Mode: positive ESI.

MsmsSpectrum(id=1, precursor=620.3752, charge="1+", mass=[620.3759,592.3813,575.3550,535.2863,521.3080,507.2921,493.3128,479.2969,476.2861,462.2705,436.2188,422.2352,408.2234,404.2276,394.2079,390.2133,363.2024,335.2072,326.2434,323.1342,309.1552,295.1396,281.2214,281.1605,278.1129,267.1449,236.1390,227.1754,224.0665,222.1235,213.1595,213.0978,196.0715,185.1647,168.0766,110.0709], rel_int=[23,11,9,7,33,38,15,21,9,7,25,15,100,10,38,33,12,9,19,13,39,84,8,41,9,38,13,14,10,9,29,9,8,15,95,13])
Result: Mass differences fit CO to 592.3813. Fragments with one fitting formula: 110.0709 C5H8N3+. tR 4.2 min.

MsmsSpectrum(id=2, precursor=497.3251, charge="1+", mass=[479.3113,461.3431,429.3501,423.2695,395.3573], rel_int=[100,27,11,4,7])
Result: Composition C31H45O5+; not identified further. This scan alone may not settle the call. tR 4.2 min.

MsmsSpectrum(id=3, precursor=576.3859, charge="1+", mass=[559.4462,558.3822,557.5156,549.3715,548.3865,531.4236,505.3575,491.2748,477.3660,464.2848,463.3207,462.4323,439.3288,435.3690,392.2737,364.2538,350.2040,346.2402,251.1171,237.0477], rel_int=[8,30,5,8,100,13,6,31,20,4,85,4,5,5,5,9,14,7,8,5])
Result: Tentative composition C29H50N7O5+. This scan alone may not settle the call. tR 4.2 min.

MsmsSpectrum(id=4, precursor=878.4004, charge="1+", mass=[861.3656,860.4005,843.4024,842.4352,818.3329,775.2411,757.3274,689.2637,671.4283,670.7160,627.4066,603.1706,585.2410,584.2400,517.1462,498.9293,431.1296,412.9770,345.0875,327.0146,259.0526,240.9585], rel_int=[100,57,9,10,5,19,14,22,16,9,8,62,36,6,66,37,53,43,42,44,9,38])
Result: Tentative composition C40H64NO20+. Another ion of the same compound would help confirm this. tR 4.4 min.

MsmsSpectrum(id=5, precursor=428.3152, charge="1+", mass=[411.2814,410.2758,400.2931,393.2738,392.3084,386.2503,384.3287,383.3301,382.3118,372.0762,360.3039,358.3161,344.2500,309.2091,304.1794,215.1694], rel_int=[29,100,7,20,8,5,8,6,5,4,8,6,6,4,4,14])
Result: Tentative composition C27H42NO3+. This scan alone may not settle the call. Much of the strong signal is not assigned to this ion. tR 4.5 min.

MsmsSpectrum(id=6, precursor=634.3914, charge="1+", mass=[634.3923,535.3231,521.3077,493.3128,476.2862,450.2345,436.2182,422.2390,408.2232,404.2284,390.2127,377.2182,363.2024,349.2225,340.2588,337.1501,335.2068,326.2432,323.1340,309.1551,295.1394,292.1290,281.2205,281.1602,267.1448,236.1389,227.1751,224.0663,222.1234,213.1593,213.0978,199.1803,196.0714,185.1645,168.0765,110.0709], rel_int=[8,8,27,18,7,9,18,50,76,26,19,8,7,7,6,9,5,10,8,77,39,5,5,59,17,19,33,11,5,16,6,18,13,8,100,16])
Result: Ion C31H52N7O7+, likely [M+H]+ of C31H51N7O7; structure open. (p = 0.71). tR 4.5 min.
Peaks:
- m/z 110.0709 C5H8N3+
- m/z 168.0765 C7H10N3O2+
- m/z 185.1645 C10H21N2O+
- m/z 196.0714 C8H10N3O3+
- m/z 199.1803 C11H23N2O+
- m/z 213.0978 C8H13N4O3+
- m/z 213.1593 C11H21N2O2+
- m/z 222.1234 C11H16N3O2+
- m/z 227.1751 C12H23N2O2+
- m/z 236.1389 C12H18N3O2+
- m/z 267.1448 C12H19N4O3+
- m/z 281.1602 C13H21N4O3+
- m/z 295.1394 C13H19N4O4+
- m/z 309.1551 C14H21N4O4+
- m/z 323.1340 C14H19N4O5+
- m/z 326.2432 C17H32N3O3+
- m/z 337.1501 C15H21N4O5+
- m/z 340.2588 C18H34N3O3+
- m/z 363.2024 C18H27N4O4+
- m/z 377.2182 C19H29N4O4+
- m/z 390.2127 C19H28N5O4+
- m/z 404.2284 C20H30N5O4+
- m/z 408.2232 C19H30N5O5+
- m/z 422.2390 C20H32N5O5+
- m/z 436.2182 C20H30N5O6+ (loss of C11H22N2O)
- m/z 450.2345 C21H32N5O6+ (loss of C10H20N2O)
- m/z 476.2862 C24H38N5O5+ (loss of C7H14N2O2)
- m/z 521.3077 C25H41N6O6+ (loss of C6H11NO)
- m/z 535.3231 C26H43N6O6+ (loss of C5H9NO)
- m/z 634.3923 precursor

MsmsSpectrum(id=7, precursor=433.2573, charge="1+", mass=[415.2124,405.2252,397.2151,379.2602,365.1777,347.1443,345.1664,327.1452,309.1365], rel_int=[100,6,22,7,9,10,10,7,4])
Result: Composition C25H37O6+; not identified further. This scan alone may not settle the call. Much of the strong signal is not assigned to this ion. tR 4.6 min.

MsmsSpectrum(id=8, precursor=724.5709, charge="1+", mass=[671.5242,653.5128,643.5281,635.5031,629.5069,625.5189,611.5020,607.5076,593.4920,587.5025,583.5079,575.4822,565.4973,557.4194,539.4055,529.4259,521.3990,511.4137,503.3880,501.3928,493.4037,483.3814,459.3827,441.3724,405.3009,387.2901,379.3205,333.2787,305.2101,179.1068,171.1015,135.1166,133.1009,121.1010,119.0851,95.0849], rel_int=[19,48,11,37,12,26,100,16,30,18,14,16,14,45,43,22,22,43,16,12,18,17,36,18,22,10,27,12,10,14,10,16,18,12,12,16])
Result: Fragments with one fitting formula: 171.1015 C9H15O3+, 135.1166 C10H15+, 133.1009 C10H13+, 121.1010 C9H13+, 119.0851 C9H11+, 95.0849 C7H11+. tR 4.6 min.

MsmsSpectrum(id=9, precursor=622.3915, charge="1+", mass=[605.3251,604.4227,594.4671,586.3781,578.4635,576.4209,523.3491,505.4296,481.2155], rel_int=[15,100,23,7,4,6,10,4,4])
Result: Composition C30H52N7O7+; not identified further. This scan alone may not settle the call. Much of the strong signal is not assigned to this ion. tR 4.8 min.

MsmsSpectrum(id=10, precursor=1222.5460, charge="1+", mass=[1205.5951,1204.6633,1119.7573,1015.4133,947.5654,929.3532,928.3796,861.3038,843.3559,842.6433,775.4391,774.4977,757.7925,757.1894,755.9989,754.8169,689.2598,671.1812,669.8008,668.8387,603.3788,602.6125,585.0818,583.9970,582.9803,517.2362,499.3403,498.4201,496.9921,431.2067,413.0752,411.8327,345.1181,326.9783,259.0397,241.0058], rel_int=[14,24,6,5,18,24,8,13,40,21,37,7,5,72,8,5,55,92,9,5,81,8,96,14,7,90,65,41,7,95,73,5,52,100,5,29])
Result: Tentative composition C56H88NO28+. Another ion of the same compound would help confirm this. (p = 0.65). tR 4.8 min.
Peaks:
- m/z 345.1181 C15H21O9+
- m/z 413.0752 C10H21O17+
- m/z 431.2067 C24H31O7+
- m/z 498.4201 C37H54+•
- m/z 499.3403 C31H47O5+
- m/z 517.2362 C35H33O4+
- m/z 774.4977 C40H72NO13+
- m/z 947.5654 C52H83O15+

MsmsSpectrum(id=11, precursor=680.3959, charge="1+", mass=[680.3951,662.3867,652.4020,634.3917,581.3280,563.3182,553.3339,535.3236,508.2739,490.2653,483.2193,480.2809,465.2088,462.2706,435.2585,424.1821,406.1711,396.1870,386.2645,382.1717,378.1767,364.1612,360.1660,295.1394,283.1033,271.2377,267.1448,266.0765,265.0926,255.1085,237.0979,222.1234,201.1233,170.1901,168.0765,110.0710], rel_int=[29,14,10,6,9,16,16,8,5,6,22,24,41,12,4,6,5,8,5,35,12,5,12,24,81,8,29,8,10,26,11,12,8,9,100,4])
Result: Mass differences fit H2O to 662.3867. Fragments with one fitting formula: 170.1901 C11H24N+. tR 4.9 min.

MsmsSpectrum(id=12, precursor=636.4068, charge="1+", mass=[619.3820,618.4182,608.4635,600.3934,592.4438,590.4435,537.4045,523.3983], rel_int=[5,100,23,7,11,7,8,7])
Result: Tentative composition C31H54N7O7+. This scan alone may not settle the call. Much of the strong signal is not assigned to this ion. tR 4.9 min.

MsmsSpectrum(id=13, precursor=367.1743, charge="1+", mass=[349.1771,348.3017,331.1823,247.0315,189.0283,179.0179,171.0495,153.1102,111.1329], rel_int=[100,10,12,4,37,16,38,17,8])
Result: Tentative composition C19H27O7+. This scan alone may not settle the call. Much of the strong signal is not assigned to this ion. tR 4.9 min.

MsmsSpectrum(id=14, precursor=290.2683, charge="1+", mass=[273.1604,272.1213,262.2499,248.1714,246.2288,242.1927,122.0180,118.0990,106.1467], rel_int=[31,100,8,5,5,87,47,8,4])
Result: Tentative composition C16H36NO3+. Much of the strong signal is not assigned to this ion. tR 5.0 min.

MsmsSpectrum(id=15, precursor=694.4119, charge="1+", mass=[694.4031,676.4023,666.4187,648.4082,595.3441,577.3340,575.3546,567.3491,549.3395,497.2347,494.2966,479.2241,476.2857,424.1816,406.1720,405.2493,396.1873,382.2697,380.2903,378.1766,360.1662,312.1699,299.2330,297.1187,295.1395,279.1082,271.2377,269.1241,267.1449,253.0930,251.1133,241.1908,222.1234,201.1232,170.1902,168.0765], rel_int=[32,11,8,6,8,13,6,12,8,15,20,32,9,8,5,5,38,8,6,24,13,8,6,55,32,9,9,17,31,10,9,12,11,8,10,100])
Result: Tentative composition C33H56N7O9+. (p = 0.51). tR 5.0 min.
Peaks:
- m/z 168.0765 C7H10N3O2+
- m/z 170.1902 C11H24N+
- m/z 201.1232 C9H17N2O3+
- m/z 222.1234 C11H16N3O2+
- m/z 241.1908 C13H25N2O2+
- m/z 251.1133 C11H15N4O3+
- m/z 253.0930 C10H13N4O4+
- m/z 267.1449 C12H19N4O3+
- m/z 269.1241 C11H17N4O4+
- m/z 271.2377 C15H31N2O2+
- m/z 279.1082 C12H15N4O4+
- m/z 295.1395 C13H19N4O4+
- m/z 297.1187 C12H17N4O5+
- m/z 299.2330 C16H31N2O3+
- m/z 312.1699 C18H22N3O2+
- m/z 360.1662 C17H22N5O4+
- m/z 380.2903 C21H38N3O3+
- m/z 396.1873 C17H26N5O6+
- m/z 406.1720 C18H24N5O6+
- m/z 424.1816 C18H26N5O7+
- m/z 494.2966 C24H40N5O6+
- m/z 497.2347 C21H33N6O8+ (loss of C12H23NO)
- m/z 575.3546 C29H47N6O6+ (loss of C4H9NO3)
- m/z 595.3441 C28H47N6O8+ (loss of C5H9NO)
- m/z 648.4082 C32H54N7O7+ (loss of CH2O2)
- m/z 666.4187 C32H56N7O8+ (loss of CO)
- m/z 676.4023 C33H54N7O8+ (loss of H2O)
- m/z 694.4031 precursor

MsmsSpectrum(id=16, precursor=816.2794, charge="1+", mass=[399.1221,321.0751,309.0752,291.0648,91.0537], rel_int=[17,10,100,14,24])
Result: Tentative composition C50H42NO10+. (p = 0.67). tR 5.0 min.
Peaks:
- m/z 91.0537 C7H7+
- m/z 291.0648 C18H11O4+
- m/z 309.0752 C18H13O5+
- m/z 321.0751 C19H13O5+
- m/z 399.1221 C25H19O5+
Chance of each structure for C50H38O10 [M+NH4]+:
- O=C(Cc1ccccc1)Oc1c(OC(=O)Cc2ccccc2)c(-c2ccc(O)cc2)c(OC(=O)Cc2ccccc2)c(OC(=O)Cc2ccccc2)c1-c1ccc(O)cc1, p=45%
- none of these, p=55%

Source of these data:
Source given for the study: soil microbial community
Instrument: LTQ Orbitrap Velos Pro
Sample: time: 0 min after wet-up; method: LC-MS/MS positive mode, reversed-phase lipidomics; material: arid grassland soil; treatment: dry soil, no rewetting
Study: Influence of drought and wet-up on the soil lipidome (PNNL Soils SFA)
